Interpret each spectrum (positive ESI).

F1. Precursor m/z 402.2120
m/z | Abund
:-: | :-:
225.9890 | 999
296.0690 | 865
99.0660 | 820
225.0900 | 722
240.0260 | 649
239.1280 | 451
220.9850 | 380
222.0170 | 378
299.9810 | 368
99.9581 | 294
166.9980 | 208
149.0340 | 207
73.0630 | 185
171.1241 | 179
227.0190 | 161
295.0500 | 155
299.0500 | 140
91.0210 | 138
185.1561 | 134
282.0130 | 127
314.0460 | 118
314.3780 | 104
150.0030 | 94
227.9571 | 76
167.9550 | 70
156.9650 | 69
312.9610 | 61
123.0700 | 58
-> Reads as siloxane background ion. This scan alone may not settle the call. Elutes at 38.2 min.

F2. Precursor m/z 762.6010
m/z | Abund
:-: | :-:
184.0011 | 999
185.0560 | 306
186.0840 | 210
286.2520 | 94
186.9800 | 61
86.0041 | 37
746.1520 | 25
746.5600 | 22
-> Tentative composition C42H85NO8P+. Elutes at 38.2 min.

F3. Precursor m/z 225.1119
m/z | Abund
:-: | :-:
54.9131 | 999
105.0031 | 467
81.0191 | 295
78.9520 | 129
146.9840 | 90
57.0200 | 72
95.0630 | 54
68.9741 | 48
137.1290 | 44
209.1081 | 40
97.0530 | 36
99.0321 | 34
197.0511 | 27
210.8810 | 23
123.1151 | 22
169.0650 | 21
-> The ion is C12H17O4+. This scan alone may not settle the call. Elutes at 38.2 min.

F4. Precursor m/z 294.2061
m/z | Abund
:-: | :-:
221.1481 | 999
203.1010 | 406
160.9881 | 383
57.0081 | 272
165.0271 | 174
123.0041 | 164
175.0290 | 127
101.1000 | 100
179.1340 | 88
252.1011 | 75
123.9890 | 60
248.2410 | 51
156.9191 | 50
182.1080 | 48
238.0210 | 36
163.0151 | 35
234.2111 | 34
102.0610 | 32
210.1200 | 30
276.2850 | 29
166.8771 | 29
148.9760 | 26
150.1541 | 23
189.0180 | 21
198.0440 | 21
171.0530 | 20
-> Tentative composition C17H28NO3+. Some main peaks are unassigned, so the spectrum may be mixed. Elutes at 38.2 min.

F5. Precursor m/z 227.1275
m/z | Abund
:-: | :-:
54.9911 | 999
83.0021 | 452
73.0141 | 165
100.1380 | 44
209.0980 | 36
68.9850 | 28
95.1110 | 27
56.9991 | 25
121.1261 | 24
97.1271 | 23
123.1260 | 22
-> The ion is C12H19O4+. This scan alone may not settle the call. Some main peaks are unassigned, so the spectrum may be mixed. Elutes at 38.2 min.

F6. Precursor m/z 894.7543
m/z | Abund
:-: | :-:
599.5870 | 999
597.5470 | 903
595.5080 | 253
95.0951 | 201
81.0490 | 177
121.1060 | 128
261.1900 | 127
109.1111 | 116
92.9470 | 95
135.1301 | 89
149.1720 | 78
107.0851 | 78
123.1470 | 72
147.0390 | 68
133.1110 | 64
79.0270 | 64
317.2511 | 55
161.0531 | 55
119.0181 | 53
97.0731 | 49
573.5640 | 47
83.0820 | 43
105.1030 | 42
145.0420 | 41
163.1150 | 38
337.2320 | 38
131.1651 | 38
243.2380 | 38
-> The ion is C57H100NO6+. Elutes at 38.2 min.

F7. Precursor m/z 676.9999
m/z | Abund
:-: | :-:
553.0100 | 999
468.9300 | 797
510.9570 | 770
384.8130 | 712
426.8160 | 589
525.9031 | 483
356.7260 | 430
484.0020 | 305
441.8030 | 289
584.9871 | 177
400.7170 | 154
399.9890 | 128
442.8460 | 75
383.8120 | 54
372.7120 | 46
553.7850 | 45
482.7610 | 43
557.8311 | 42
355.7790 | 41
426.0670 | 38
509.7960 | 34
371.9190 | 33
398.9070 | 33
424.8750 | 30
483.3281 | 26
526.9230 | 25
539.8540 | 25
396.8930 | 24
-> Reads as inorganic or metal-containing ion. Elutes at 38.2 min.

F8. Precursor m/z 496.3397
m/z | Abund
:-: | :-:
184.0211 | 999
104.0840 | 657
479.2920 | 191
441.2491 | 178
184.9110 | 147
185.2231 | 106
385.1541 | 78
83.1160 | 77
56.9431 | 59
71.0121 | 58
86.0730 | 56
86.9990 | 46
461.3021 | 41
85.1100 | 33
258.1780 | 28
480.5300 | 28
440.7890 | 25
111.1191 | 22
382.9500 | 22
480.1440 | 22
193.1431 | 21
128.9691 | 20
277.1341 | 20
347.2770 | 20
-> Tentative composition C24H51NO7P+. This scan alone may not settle the call. Some main peaks are unassigned, so the spectrum may be mixed. Elutes at 38.2 min.

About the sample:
Source: Homo sapiens
Acquired on: Orbitrap Eclipse
Sample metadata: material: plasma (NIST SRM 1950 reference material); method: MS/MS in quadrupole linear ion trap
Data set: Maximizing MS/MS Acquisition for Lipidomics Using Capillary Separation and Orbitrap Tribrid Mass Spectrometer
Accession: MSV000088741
